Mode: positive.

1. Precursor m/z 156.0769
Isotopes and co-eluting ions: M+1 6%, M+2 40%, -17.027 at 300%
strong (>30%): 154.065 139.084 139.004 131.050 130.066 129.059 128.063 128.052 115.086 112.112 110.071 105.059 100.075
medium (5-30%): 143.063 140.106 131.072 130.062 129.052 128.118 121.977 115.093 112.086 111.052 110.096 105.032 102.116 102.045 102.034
Tentative composition C6H10N3O2+. Some main peaks are unassigned, so the spectrum may be mixed. It comes off at 0.8 min. Energy setting: 15.

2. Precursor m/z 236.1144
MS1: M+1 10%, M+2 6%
strong (>30%): 236.118 236.110 218.103 [C10H12N5O+ loss of H2O] 152.058 135.030 [C5H3N4O+] 119.021
medium (5-30%): 196.955 194.064 179.955 177.058 176.059 176.054 163.059 160.048 154.078 150.059 146.060 138.973 136.933 136.893 134.098 128.049 123.069 122.048 122.033 120.081 [C8H10N+] 119.069 105.048
Tentative composition C10H14N5O2+. This spectrum alone may not be enough to confirm it. Estimated probability 0.65. It comes off at 1.2 min. Energy setting: 15.
Chance of each structure for C10H13N5O2 [M+H]+: 0.10 3-methyl-N-(6-oxo-1,7-dihydropurin-2-yl)butanamide, CC(C)CC(=O)Nc1nc2nc[nH]c2c(=O)[nH]1 | 0.03 N-(6-oxo-1,7-dihydropurin-2-yl)pentanamide, CCCCC(=O)Nc1nc2nc[nH]c2c(=O)[nH]1 | 0.87 something else

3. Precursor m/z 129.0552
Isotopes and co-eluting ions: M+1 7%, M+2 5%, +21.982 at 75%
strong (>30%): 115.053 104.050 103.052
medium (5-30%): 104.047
Tentative composition C6H9O3+. Possibly formed in the source. Some main peaks are unassigned, so the spectrum may be mixed. It comes off at 1.8 min. Energy setting: 15.

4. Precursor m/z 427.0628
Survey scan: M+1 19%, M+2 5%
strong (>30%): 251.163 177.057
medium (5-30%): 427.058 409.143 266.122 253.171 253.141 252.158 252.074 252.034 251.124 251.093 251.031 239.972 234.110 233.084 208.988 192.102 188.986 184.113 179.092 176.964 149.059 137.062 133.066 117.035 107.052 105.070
Losses from the precursor: C6H8O6 to 251.031. Fragments with one fitting formula: 105.070 C8H9+. No formula scored well. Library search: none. It comes off at 2.4 min. Energy setting: 15.

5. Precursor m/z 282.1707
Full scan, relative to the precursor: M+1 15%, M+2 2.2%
strong (>30%): 137.061 [C8H9O2+]
medium (5-30%): 271.315 266.100 251.085 238.112 237.101 236.166 [C14H22NO2+ loss of CH2O2] 216.110 201.831 183.070 167.106 [C10H15O2+] 133.031 122.037 108.082 [C7H10N+]
weak (<5%): 267.112 244.946 221.097 197.132 185.962 183.064 [C9H11O4+ loss of C6H13N] 178.080 171.061 146.069 139.009 138.062 137.009 120.997 119.087 [C9H11+]
Tentative composition C15H24NO4+. Estimated probability 0.81. It comes off at 2.5 min. Energy setting: 15.

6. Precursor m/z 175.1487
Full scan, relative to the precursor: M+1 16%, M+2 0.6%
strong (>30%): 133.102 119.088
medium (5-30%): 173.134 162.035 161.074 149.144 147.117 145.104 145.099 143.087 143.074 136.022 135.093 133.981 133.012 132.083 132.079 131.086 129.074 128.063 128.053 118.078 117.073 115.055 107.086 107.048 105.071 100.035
Tentative composition C13H19+. Possibly formed in the source. Some main peaks are unassigned, so the spectrum may be mixed. It comes off at 2.9 min. Energy setting: 15.

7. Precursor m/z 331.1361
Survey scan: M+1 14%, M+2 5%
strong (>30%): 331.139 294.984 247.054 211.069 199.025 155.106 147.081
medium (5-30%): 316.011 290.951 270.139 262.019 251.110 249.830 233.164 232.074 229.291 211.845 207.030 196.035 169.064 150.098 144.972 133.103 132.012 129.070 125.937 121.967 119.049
Losses from the precursor: C6H8O6 to 155.106. Fragments with one fitting formula: 129.070 C10H9+. No formula scored well. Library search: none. It comes off at 3.1 min. Energy setting: 15.

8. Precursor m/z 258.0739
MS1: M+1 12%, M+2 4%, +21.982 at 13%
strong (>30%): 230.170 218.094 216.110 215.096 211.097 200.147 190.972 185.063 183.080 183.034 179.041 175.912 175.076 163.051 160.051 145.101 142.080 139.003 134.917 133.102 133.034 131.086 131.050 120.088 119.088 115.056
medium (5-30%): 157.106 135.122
Fragments with one fitting formula: 133.102 C10H13+, 131.086 C10H11+. No formula scored well. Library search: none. It comes off at 4.2 min. Energy setting: 15.

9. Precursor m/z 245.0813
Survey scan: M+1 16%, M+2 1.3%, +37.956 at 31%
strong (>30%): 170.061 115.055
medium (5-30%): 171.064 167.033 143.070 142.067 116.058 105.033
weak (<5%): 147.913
Tentative composition C14H13O4+. This scan alone may not settle the call. Some main peaks are unassigned, so the spectrum may be mixed. It comes off at 5.5 min. Energy setting: 15.

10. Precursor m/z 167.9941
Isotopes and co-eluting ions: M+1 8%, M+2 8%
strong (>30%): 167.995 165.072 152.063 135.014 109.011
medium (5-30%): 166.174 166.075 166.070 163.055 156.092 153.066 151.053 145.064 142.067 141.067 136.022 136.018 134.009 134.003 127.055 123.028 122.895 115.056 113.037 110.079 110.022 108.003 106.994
Tentative composition C7H6NS2+. Some main peaks are unassigned, so the spectrum may be mixed. It comes off at 6.2 min. Energy setting: 15.

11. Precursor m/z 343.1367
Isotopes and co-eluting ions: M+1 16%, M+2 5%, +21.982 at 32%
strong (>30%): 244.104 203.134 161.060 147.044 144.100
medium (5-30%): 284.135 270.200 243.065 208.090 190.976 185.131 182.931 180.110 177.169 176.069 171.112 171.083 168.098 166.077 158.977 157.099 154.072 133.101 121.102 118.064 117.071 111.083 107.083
Fragments with one fitting formula: 121.102 C9H13+, 117.071 C9H9+. No formula scored well. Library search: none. It comes off at 6.6 min. Energy setting: 15.

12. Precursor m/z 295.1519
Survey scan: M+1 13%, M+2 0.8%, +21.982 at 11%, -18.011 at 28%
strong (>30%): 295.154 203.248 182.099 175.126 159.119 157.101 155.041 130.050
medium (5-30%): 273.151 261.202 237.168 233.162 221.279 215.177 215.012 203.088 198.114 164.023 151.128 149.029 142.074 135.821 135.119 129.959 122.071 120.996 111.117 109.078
Fragments with one fitting formula: 111.117 C8H15+. No formula scored well. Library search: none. It comes off at 6.7 min. Energy setting: 15.

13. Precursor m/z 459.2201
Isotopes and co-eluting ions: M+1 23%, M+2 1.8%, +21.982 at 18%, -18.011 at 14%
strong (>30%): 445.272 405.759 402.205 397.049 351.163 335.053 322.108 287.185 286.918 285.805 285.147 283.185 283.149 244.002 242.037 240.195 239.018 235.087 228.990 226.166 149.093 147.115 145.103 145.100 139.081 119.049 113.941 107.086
The ion is C20H36NaO10+. This scan alone may not settle the call. Some main peaks are unassigned, so the spectrum may be mixed. It comes off at 6.8 min. Energy setting: 15.

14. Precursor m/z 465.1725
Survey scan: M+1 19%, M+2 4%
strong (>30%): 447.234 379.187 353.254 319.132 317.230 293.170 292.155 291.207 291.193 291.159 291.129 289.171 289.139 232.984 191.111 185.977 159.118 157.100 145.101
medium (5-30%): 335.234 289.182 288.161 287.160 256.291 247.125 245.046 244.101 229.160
Losses from the precursor: C6H8O6 to 289.139. Fragments with one fitting formula: 159.118 C12H15+, 145.101 C11H13+. No formula scored well. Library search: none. It comes off at 6.8 min. Energy setting: 15.

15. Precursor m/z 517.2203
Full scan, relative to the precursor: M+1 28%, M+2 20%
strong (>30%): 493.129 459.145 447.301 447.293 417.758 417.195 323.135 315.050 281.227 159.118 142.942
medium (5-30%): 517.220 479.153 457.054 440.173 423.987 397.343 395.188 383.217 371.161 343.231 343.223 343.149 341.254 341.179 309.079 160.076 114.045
Losses from the precursor: C6H10O4 to 371.161. Fragments with one fitting formula: 159.118 C12H15+. No formula scored well. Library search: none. It comes off at 7.3 min. Energy setting: 15.

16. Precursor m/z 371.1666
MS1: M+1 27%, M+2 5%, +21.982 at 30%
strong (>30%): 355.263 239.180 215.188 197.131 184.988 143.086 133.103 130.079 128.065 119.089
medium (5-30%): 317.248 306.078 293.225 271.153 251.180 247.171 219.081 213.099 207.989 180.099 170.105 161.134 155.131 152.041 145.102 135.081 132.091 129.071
Fragments with one fitting formula: 161.134 C12H17+, 145.102 C11H13+, 143.086 C11H11+. No formula scored well. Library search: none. It comes off at 7.4 min. Energy setting: 15.

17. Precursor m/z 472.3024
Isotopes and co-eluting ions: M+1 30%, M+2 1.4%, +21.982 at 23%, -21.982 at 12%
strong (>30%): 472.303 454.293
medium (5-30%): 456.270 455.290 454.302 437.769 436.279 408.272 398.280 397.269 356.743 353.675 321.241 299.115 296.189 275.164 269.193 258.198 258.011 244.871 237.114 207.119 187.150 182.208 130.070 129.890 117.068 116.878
Tentative composition C26H43NNaO5+. This spectrum alone may not be enough to confirm it. It comes off at 7.6 min. Energy setting: 15.

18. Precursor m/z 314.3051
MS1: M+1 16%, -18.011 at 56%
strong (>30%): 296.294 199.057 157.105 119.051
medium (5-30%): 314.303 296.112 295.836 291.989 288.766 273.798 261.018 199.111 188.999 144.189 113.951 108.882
Tentative composition C19H40NO2+. Some main peaks are unassigned, so the spectrum may be mixed. It comes off at 8.0 min. Energy setting: 15.

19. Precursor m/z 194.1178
strong (>30%): 180.084 135.043 [C8H7O2+ loss of C3H9N] 107.048 [C7H7O+ loss of C4H9NO]
The ion is C11H16NO2+. Estimated probability 0.97. The spectrum may be mixed. It comes off at 8.3 min. Energy setting: 15.

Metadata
Instrument: Waters SYNAPT G2-S
